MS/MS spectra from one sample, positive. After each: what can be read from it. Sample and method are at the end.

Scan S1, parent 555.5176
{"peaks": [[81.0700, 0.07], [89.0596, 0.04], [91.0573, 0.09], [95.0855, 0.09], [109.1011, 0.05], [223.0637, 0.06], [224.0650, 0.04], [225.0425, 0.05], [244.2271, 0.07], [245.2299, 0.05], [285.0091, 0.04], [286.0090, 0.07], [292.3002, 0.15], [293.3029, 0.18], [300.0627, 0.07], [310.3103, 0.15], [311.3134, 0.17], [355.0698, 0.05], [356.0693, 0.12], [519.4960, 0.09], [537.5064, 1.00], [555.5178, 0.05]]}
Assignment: Tentative composition C34H68NO4+. The selected precursor is its M+1 isotope peak. Observed at 11.7 min.

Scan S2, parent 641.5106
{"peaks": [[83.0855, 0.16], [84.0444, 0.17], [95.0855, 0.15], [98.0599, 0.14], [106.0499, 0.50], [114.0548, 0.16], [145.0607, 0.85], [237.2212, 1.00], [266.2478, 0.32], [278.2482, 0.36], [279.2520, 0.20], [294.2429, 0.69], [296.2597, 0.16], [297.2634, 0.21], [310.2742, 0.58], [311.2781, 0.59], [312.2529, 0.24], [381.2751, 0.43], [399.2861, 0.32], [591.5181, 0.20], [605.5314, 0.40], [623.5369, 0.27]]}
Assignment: Tentatively Topostin D (D640), CCCCCCCCCCCCCC(CC(=O)NCC(=O)NC(CO)C(=O)O)OC(=O)CCCCCCCCCCCC(C)C or a related isomer (C36H68N2O7, [M+H]+). Likely class: Carboxylic acids and derivatives. (p = 0.52). Observed at 11.8 min.
Peak formulas, by exact mass: 83.0855 C6H11+ | 84.0444 C4H6NO+ | 95.0855 C7H11+ | 98.0599 C5H8NO+ | 106.0499 C3H8NO3+ | 114.0548 C5H8NO2+ | 145.0607 C5H9N2O3+ | 237.2212 C16H29O+ | 266.2478 C17H32NO+ | 278.2482 C18H32NO+ | 294.2429 C18H32NO2+ | 310.2742 C19H36NO2+ | 312.2529 C18H34NO3+ | 381.2751 C21H37N2O4+ | 399.2861 C21H39N2O5+

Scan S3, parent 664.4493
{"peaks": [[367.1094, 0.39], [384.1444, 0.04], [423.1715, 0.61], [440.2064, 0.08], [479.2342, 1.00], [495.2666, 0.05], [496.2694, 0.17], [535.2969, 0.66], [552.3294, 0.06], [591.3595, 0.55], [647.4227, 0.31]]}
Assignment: Candidate ion formulas, none certain: C41H63NO4P+ 0.23. Precursor loses NH3 to 647.4227. Observed at 11.8 min.

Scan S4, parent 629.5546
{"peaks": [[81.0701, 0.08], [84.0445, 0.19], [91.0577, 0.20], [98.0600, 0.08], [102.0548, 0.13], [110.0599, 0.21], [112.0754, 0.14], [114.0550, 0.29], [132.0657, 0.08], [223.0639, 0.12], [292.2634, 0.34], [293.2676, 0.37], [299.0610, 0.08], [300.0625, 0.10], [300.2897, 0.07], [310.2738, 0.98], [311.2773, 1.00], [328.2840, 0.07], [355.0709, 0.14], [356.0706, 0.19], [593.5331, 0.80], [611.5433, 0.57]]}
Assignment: Tentative composition C37H74NO6+. The selected precursor is its M+1 isotope peak. Observed at 11.9 min.

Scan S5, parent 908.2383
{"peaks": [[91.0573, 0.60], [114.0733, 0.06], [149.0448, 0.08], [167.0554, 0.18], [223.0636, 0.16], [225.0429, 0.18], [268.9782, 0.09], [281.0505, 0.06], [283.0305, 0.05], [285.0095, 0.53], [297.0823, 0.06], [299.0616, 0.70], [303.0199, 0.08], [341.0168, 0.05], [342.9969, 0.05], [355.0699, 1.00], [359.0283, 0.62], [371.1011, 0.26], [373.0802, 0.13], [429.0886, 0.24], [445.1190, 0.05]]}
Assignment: Reads as siloxane background ion. (p = 0.95). Observed at 12.0 min.

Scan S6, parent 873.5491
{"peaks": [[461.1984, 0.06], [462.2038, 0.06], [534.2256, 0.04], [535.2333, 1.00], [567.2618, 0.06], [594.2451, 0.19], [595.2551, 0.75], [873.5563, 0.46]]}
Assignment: Likely formula C54H72N4O6 ([M+H]+, ion C54H73N4O6+). Likely class: Tetrapyrroles and derivatives. (p = 0.83). Observed at 12.2 min.
Peak formulas, by exact mass: 535.2333 C32H31N4O4+ | 594.2451 C34H34N4O6+• | 595.2551 C34H35N4O6+ | 873.5563 C54H73N4O6+ precursor
Possible structures for C54H72N4O6 [M+H]+ (probability): 30% CCC1=C(C)c2cc3[nH]c(cc4nc(c5c6[nH]c(cc1n2)c(C)c6C(=O)C5C(=O)OC)C(CCC(=O)OCC=C(C)CCCC(C)CCCC(C)CCCC(C)C)C4C)c(C)c3C=O | 5% C=CC1=C(C)C2=NC1=CC1=NC(=CC3=C(C)C4=C(O)C(O)(C(=O)OC)C(=C5NC(=C2)CC5CCC(=O)OCC=C(C)CCCC(C)CCCC(C)CCCC(C)C)C4=N3)C(CC)=C1C | 65% something else

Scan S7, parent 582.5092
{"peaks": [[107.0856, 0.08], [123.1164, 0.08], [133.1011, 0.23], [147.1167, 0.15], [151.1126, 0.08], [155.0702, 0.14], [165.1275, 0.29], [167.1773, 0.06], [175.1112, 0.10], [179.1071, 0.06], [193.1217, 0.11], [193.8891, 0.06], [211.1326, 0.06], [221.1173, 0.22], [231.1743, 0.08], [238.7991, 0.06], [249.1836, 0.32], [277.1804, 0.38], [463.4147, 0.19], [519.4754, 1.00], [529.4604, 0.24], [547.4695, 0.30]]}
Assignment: Likely formula C35H64O5 ([M+NH4]+, ion C35H68NO5+). (p = 0.86). Observed at 12.3 min.
Peak formulas, by exact mass: 107.0856 C8H11+ | 123.1164 C9H15+ | 133.1011 C10H13+ | 147.1167 C11H15+ | 151.1126 C10H15O+ | 155.0702 C8H11O3+ | 165.1275 C11H17O+ | 175.1112 C12H15O+ | 179.1071 C11H15O2+ | 193.1217 C12H17O2+ | 211.1326 C12H19O3+ | 221.1173 C13H17O3+ | 231.1743 C16H23O+ | 277.1804 C17H25O3+ | 463.4147 C30H55O3+ | 519.4754 C34H63O3+ | 529.4604 C35H61O3+

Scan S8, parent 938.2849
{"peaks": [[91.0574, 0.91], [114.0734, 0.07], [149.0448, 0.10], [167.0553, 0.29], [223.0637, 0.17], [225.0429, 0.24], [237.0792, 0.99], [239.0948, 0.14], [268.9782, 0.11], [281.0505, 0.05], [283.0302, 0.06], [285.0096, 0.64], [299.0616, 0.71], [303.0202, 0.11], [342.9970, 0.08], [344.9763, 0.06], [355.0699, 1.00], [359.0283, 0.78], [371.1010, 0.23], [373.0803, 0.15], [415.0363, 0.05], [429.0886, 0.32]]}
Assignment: Reads as siloxane background ion. (p = 0.95). Observed at 12.3 min.

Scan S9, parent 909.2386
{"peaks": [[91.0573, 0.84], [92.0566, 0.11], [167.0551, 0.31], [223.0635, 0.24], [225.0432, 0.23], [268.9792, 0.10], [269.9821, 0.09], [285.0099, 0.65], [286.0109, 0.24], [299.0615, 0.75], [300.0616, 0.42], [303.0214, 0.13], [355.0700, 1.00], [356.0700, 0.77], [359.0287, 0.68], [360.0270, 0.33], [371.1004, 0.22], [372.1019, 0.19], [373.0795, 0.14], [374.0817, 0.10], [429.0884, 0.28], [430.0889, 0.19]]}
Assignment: Reads as siloxane background ion. (p = 0.95). Observed at 12.4 min.

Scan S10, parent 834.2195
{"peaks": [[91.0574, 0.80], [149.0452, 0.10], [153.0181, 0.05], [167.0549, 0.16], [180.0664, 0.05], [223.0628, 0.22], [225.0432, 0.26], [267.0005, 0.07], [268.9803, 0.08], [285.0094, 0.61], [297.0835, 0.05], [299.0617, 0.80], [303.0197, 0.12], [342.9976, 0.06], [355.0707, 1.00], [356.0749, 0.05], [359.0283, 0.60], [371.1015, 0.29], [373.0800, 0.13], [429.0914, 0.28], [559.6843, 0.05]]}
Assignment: Reads as siloxane background ion. (p = 0.95). Observed at 12.6 min.

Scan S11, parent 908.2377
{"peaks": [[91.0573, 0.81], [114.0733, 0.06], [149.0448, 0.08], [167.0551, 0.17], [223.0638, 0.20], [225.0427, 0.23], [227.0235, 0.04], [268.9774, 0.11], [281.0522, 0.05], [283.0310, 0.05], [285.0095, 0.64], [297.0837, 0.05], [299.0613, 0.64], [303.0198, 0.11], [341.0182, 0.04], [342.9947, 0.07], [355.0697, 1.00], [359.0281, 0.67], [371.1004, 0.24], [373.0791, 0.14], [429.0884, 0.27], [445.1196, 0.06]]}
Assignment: Reads as siloxane background ion. (p = 0.95). Observed at 13.0 min.

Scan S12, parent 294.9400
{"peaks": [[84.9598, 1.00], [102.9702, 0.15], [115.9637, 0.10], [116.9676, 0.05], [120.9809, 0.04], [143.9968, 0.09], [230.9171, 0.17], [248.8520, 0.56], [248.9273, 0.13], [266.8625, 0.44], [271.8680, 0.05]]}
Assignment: Reads as inorganic or metal-containing ion. (p = 0.80). Observed at 13.1 min.

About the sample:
Acquired on: Q Exactive
Study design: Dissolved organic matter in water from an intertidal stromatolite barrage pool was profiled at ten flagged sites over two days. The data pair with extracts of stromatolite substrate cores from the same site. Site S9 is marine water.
Run type: blank
Method: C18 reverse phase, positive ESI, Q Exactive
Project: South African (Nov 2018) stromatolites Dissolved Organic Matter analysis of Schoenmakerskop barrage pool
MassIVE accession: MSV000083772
